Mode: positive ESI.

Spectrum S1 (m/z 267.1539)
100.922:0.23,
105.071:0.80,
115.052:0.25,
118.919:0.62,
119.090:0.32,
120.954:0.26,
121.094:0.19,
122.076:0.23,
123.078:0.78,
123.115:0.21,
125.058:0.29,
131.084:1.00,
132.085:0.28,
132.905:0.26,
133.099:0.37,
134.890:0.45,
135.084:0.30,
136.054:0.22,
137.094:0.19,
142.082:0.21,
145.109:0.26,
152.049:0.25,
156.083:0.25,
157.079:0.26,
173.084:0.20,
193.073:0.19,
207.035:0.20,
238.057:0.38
Neutral losses: C6H10O4 to 121.094. Retention time: 1569 s.

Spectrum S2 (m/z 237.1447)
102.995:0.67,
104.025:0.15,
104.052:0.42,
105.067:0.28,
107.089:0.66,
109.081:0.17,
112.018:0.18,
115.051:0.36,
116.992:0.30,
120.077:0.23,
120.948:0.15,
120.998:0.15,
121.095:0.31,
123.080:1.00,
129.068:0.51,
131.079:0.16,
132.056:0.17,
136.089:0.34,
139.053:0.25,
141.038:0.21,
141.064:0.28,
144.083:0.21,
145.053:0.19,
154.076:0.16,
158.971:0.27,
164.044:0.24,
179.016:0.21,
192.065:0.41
Unknown. Retention time: 1573 s.

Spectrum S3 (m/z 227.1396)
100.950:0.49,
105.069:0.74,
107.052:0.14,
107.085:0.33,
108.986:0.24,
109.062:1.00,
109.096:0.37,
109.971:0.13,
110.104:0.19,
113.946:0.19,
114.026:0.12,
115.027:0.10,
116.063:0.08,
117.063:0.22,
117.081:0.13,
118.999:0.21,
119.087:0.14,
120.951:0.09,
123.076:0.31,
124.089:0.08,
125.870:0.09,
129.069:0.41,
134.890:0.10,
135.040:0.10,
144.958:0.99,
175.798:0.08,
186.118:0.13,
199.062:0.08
Best ion formula, uncertain: C11H19N2O3+. Retention time: 1577 s.

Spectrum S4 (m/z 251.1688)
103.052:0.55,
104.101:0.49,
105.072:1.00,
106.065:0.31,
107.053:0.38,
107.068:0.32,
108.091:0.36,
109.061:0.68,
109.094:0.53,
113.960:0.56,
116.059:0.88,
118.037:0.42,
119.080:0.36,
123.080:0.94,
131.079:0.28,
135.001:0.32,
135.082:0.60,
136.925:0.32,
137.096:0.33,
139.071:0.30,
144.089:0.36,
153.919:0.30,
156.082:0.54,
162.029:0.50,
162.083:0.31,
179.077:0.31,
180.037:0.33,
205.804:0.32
Low-mass fragments fit 119.080 C4H11N2O2+. Retention time: 1581 s.

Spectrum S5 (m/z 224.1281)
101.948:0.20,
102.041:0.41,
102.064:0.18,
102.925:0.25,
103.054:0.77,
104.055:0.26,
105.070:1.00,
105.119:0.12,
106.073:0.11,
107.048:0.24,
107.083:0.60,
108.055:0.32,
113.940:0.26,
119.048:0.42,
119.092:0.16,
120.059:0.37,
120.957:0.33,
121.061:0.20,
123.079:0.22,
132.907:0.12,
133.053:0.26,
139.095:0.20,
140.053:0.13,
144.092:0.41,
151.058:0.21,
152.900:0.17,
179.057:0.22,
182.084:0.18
Best ion formula, uncertain: C12H18NO3+. Some main peaks are unassigned, so the spectrum may be mixed. Retention time: 1585 s.

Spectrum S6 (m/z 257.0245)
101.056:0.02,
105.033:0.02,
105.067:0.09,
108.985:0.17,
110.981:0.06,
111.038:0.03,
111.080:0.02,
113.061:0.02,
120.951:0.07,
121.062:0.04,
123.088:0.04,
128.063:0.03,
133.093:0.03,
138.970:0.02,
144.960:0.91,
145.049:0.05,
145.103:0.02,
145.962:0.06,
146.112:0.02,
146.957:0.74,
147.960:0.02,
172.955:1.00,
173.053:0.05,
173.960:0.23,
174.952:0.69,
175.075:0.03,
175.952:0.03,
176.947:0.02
Likely inorganic or metal-containing ion. (p = 0.80). Retention time: 1587 s.

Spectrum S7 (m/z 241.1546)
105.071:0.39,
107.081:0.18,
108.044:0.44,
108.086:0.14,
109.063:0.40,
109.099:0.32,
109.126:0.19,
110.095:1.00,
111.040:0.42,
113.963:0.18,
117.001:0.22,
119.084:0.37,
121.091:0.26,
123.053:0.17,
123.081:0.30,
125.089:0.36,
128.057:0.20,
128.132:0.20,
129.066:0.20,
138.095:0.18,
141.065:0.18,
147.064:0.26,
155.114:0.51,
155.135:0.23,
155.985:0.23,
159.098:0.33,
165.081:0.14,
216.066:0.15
Best ion formula, uncertain: C12H21N2O3+. Some main peaks are unassigned, so the spectrum may be mixed. Retention time: 1595 s.

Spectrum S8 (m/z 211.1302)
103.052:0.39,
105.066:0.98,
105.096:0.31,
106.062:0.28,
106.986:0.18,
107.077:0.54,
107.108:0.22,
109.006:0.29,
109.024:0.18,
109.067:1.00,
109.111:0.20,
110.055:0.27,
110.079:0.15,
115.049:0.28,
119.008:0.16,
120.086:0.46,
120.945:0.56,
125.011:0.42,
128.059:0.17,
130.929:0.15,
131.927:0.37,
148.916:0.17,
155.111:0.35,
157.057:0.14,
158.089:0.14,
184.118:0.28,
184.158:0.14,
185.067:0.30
No annotation. Retention time: 1596 s.

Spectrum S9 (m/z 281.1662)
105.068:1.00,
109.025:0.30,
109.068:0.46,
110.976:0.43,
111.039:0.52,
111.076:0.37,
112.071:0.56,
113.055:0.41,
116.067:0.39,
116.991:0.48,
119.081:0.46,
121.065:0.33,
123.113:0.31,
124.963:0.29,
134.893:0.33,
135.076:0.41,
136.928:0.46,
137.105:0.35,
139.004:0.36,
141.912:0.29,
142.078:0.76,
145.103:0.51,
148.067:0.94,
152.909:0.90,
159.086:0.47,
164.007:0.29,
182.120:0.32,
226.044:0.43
No annotation. Retention time: 1599 s.

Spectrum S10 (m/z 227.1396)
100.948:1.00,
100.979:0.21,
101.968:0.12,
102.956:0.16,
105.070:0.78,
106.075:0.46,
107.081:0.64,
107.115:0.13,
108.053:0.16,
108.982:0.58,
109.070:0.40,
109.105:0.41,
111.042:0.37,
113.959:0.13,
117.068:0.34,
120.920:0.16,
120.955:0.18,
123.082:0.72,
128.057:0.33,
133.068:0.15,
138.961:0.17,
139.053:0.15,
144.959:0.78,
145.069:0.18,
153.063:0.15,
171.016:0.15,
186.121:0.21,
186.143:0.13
Low-mass fragments fit 107.081 C3H11N2O2+, 105.070 C8H9+. Retention time: 1601 s.

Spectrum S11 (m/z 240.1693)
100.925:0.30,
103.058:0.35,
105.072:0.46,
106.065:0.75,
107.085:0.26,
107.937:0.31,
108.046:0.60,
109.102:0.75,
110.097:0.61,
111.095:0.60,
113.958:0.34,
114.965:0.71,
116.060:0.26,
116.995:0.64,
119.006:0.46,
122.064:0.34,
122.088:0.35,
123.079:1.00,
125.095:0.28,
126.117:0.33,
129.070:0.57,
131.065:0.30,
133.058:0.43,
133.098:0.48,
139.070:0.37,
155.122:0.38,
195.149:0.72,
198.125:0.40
Neutral losses: CH3NO to 195.149. Low-mass fragments fit 109.102 C8H13+, 106.065 C7H8N+. Retention time: 1608 s.

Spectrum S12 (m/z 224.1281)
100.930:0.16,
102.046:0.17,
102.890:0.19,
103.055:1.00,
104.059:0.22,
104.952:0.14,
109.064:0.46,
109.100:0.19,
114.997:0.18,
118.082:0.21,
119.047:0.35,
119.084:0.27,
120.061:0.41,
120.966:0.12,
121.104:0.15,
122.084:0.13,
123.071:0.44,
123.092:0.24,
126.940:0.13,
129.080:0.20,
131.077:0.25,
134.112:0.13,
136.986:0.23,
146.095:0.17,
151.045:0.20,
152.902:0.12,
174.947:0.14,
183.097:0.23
Best ion formula, uncertain: C12H18NO3+. Some main peaks are unassigned, so the spectrum may be mixed. Retention time: 1612 s.

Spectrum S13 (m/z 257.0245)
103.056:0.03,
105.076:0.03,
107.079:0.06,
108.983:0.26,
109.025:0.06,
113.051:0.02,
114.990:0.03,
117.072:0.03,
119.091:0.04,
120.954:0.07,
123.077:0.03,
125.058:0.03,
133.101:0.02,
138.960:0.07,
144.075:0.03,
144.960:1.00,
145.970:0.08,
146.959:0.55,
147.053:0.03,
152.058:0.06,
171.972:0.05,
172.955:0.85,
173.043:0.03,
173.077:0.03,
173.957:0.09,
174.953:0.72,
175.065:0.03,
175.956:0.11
Likely inorganic or metal-containing ion. (p = 0.80). Retention time: 1614 s.

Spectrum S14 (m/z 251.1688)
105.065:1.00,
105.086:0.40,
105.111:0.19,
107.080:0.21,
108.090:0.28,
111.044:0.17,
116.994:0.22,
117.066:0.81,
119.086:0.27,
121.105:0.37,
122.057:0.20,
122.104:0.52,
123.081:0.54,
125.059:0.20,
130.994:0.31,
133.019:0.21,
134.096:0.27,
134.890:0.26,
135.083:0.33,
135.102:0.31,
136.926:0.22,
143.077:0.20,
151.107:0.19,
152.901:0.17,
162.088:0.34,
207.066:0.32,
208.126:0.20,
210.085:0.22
Neutral losses: C6H10O4 to 105.111. Low-mass fragments fit 151.107 C5H15N2O3+, 135.102 C6H15O3+, 105.065 C3H9N2O2+. Retention time: 1615 s.

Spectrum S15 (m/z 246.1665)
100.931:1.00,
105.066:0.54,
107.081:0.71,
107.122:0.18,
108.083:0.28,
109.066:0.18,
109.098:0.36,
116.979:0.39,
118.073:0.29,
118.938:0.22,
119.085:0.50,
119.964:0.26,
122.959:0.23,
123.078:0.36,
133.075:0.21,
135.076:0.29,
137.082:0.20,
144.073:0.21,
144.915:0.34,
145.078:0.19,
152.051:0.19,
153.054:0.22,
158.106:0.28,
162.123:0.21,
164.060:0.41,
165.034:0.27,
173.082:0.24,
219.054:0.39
No annotation. Retention time: 1624 s.

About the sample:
Listed for the study as a whole: rat, mouse
Acquired on: 6530 QTOF/MS
Preparation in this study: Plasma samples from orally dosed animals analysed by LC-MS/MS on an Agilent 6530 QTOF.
Material: plasma
Time: 4 h
Data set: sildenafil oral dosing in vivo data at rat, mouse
